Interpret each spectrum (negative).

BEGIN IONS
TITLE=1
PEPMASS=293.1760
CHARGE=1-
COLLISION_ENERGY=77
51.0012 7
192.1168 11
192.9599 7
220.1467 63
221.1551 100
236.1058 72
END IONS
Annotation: Candidate ion formulas, none certain: C17H25O4- (76% of fragment height). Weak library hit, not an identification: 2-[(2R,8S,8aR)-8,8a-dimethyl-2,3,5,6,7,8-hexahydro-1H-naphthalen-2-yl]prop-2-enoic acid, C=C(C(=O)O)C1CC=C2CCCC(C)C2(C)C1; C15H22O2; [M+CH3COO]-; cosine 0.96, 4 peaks. RT = 8.0 min

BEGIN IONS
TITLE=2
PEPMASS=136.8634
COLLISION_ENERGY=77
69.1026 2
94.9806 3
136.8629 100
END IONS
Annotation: Likely inorganic or metal-containing ion. This scan alone may not settle the call. RT = 8.2 min

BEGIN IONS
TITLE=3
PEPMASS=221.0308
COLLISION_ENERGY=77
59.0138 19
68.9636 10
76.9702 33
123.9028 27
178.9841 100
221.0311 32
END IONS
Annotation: Likely inorganic or metal-containing ion. This scan alone may not settle the call. RT = 8.2 min

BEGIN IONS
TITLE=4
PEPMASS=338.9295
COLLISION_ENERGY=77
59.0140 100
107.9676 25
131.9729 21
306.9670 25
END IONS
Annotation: Reads as salt cluster ion (C5H10O10PK2-). This scan alone may not settle the call. RT = 8.1 min

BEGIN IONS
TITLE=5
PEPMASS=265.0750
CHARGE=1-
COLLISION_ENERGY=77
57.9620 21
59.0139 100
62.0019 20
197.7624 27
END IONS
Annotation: Tentative composition C10H17O6S-. RT = 8.2 min.
Peaks: m/z 59.0139 C2H3O2-

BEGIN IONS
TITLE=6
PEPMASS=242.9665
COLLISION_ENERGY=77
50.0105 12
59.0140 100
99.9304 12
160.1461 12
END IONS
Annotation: Tentative composition C9H8BrO3-. RT = 8.2 min.
Possible structures for C9H9BrO3 [M-H]- (probability): (3-bromo-4-hydroxyphenyl)methyl acetate, CC(=O)OCc1ccc(O)c(Br)c1 16%; none of these 84%
Peaks: m/z 59.0140 C2H3O2-

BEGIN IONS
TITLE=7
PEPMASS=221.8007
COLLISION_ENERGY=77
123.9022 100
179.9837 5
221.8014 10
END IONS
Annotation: Likely inorganic or metal-containing ion. This scan alone may not settle the call. RT = 8.0 min

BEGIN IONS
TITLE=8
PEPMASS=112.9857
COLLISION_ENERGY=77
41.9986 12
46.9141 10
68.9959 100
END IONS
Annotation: [M-H]- of C2HF3O2; best candidate, uncertain: Trifluoroacetic acid, O=C(O)C(F)(F)F. Class: Carboxylic acids and derivatives. RT = 8.1 min.
Possible structures for C2HF3O2 [M-H]- (probability): Trifluoroacetic acid, O=C(O)C(F)(F)F 51%; 2,2-difluoro-2-hydroxyacetyl fluoride, O=C(F)C(O)(F)F 10%; 3,3,4-trifluorodioxetane, FC1OOC1(F)F 4%; none of these 35%
Peaks: m/z 68.9959 CF3- (CO2 lost)

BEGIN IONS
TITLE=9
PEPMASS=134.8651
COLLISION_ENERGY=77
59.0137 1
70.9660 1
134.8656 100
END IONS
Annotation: Likely inorganic or metal-containing ion. This scan alone may not settle the call. RT = 8.0 min

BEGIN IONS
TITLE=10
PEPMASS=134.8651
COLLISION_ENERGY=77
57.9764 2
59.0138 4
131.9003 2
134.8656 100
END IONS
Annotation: Likely inorganic or metal-containing ion. This scan alone may not settle the call. The spectrum may be mixed. RT = 8.1 min

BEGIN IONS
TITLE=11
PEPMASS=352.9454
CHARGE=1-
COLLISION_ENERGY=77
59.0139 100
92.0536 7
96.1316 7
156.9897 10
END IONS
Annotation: Reads as salt cluster ion (C6H12O10PK2-). This scan alone may not settle the call. RT = 8.2 min

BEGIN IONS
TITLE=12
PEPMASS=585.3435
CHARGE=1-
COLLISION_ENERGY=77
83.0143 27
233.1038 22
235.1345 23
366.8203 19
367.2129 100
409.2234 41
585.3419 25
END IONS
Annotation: [M-H]- of C34H50O8; probably Cc1cc(CCC(=O)OCCOCCOCCOC(=O)CCc2cc(C)c(O)c(C(C)(C)C)c2)cc(C(C)(C)C)c1O or a near isomer. Class: Benzene and substituted derivatives. RT = 8.1 min.
Possible structures for C34H50O8 [M-H]- (probability): Cc1cc(CCC(=O)OCCOCCOCCOC(=O)CCc2cc(C)c(O)c(C(C)(C)C)c2)cc(C(C)(C)C)c1O 34%; CCCCc1cc(CCC(=O)OCCOCCOCCOC(=O)CCc2cc(C)c(O)c(CCCC)c2)cc(C)c1O 9%; CCC(C)c1cc(CCC(=O)OCCOCCOCCOC(=O)CCc2cc(C)c(O)c(C(C)CC)c2)cc(C)c1O 6%; none of these 51%
Peaks: m/z 585.3419 precursor; m/z 409.2234 C22H33O7-; m/z 367.2129 C20H31O6-; m/z 235.1345 C14H19O3-; m/z 233.1038 C10H17O6-; m/z 83.0143 C4H3O2-

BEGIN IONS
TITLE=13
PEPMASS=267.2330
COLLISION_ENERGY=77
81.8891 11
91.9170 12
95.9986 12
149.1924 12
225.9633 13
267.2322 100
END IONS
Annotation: Tentative composition C17H31O2-. RT = 8.2 min

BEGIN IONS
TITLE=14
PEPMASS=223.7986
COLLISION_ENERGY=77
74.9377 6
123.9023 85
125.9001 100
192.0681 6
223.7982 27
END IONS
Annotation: Likely inorganic or metal-containing ion. RT = 8.2 min

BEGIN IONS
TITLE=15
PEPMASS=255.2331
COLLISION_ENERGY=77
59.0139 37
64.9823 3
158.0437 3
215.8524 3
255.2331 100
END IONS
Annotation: C16H31O2-; most likely C16H32O2 as [M-H]-. No structure assigned. RT = 8.1 min.
Possible structures for C16H32O2 [M-H]- (probability): tetradecan-2-yl acetate, CCCCCCCCCCCCC(C)OC(C)=O 15%; Tetradecyl acetate, CCCCCCCCCCCCCCOC(C)=O 7%; tetradecan-6-yl acetate, CCCCCCCCC(CCCCC)OC(C)=O 7%; tetradecan-7-yl acetate, CCCCCCCC(CCCCCC)OC(C)=O 6%; none of these 65%
Peaks: m/z 255.2331 precursor; m/z 59.0139 C2H3O2-

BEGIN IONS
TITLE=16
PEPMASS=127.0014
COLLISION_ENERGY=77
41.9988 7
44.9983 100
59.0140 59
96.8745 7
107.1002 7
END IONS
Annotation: Reads as salt cluster ion (C3H4O4Na-). RT = 8.1 min

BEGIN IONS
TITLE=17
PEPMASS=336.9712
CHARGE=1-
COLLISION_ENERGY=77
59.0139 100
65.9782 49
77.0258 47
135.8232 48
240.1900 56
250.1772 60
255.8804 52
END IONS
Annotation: Reads as salt cluster ion (C8H12O8NaK2-). This scan alone may not settle the call. RT = 8.2 min

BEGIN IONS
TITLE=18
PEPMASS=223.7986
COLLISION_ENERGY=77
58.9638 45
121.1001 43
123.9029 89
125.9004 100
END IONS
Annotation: Likely inorganic or metal-containing ion. RT = 8.1 min

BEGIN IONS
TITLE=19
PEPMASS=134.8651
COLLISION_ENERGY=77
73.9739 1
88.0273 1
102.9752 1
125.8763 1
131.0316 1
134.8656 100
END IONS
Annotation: Likely inorganic or metal-containing ion. RT = 8.2 min

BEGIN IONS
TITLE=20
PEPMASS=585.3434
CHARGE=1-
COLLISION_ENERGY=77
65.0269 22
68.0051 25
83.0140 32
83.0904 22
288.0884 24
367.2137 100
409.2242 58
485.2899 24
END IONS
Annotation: [M-H]- of C34H50O8; a weak lead is Cc1cc(CCC(=O)OCCOCCOCCOC(=O)CCc2cc(C)c(O)c(C(C)(C)C)c2)cc(C(C)(C)C)c1O or something close to it. RT = 8.2 min.
Possible structures for C34H50O8 [M-H]- (probability): Cc1cc(CCC(=O)OCCOCCOCCOC(=O)CCc2cc(C)c(O)c(C(C)(C)C)c2)cc(C(C)(C)C)c1O 12%; none of these 88%
Peaks: m/z 485.2899 C29H41O6-; m/z 409.2242 C22H33O7-; m/z 367.2137 C20H31O6-; m/z 83.0140 C4H3O2-

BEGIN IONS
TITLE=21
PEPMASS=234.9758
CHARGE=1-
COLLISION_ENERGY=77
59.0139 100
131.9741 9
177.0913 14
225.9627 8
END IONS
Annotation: Likely inorganic or metal-containing ion. This scan alone may not settle the call. RT = 8.1 min

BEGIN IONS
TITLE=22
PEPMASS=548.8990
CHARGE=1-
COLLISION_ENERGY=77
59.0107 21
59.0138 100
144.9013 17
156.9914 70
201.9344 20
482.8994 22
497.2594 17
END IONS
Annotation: Reads as salt cluster ion (C6H8O14F6P2Na3-). RT = 8.2 min

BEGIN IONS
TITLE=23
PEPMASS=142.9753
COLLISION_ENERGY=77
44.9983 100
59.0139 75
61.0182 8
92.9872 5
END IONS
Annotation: Reads as salt cluster ion (C3H4O4K-). RT = 8.2 min

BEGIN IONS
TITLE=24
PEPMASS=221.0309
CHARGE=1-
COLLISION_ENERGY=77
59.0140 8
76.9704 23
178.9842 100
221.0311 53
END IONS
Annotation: Likely inorganic or metal-containing ion. RT = 8.1 min

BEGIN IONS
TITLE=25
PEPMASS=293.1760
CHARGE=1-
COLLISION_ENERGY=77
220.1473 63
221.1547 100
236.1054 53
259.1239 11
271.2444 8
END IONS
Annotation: Candidate ion formulas, none certain: C17H25O4- (81% of fragment height). RT = 8.2 min

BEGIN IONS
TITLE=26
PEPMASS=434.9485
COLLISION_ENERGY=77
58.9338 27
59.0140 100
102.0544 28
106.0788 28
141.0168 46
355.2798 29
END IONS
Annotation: Reads as salt cluster ion (C8H15O12PNaK2-). This scan alone may not settle the call. RT = 8.2 min

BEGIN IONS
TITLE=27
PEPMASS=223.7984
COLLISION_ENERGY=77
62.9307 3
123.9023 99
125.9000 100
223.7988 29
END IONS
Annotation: Likely inorganic or metal-containing ion. This scan alone may not settle the call. RT = 8.2 min

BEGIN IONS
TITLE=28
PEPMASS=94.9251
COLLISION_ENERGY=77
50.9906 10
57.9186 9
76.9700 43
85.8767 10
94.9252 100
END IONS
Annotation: Likely inorganic or metal-containing ion. RT = 8.0 min

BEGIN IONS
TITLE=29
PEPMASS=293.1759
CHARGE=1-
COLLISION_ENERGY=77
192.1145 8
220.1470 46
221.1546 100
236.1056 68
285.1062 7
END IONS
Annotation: Candidate ion formulas, none certain: C17H25O4- (82% of fragment height). If right, neutral C15H22O2, [M+CH3COO]-. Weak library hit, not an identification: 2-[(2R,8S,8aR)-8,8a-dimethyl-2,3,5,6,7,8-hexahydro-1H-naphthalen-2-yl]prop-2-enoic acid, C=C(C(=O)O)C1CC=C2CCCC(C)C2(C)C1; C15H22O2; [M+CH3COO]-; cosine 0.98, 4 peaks. RT = 8.1 min

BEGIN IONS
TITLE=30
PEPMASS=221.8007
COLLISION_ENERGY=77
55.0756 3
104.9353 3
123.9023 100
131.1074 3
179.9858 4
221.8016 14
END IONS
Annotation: Likely inorganic or metal-containing ion. This scan alone may not settle the call. RT = 8.2 min

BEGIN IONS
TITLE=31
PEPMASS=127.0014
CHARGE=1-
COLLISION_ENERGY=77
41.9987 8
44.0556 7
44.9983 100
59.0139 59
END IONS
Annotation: Reads as salt cluster ion (C3H4O4Na-). RT = 8.2 min

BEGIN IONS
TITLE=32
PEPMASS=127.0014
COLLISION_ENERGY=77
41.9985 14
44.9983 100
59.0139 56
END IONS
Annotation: Reads as salt cluster ion (C3H4O4Na-). RT = 8.1 min

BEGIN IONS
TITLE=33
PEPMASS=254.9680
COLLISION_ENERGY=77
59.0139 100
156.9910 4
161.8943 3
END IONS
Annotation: Reads as salt cluster ion (C4H9O8PK-). This scan alone may not settle the call. The spectrum may be mixed. RT = 8.1 min

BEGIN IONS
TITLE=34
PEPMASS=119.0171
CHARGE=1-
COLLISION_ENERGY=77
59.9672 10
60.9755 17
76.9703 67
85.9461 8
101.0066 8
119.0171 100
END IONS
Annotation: Tentative composition C4H7O2S-. Class: Sulfonyls. The spectrum may be mixed. RT = 8.2 min.
Peaks: m/z 119.0171 precursor; m/z 101.0066 C4H5OS- (H2O lost); m/z 76.9703 CHO2S- (C3H6 lost); m/z 60.9755 CHOS- (C3H6O lost)

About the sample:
Source: Escherichia coli
Mass spectrometer: Thermo Orbitrap Exploris 240
This injection: time: 4 h; strain: clinical isolate; material: bacterial cell pellet; dose: 4x MIC
Data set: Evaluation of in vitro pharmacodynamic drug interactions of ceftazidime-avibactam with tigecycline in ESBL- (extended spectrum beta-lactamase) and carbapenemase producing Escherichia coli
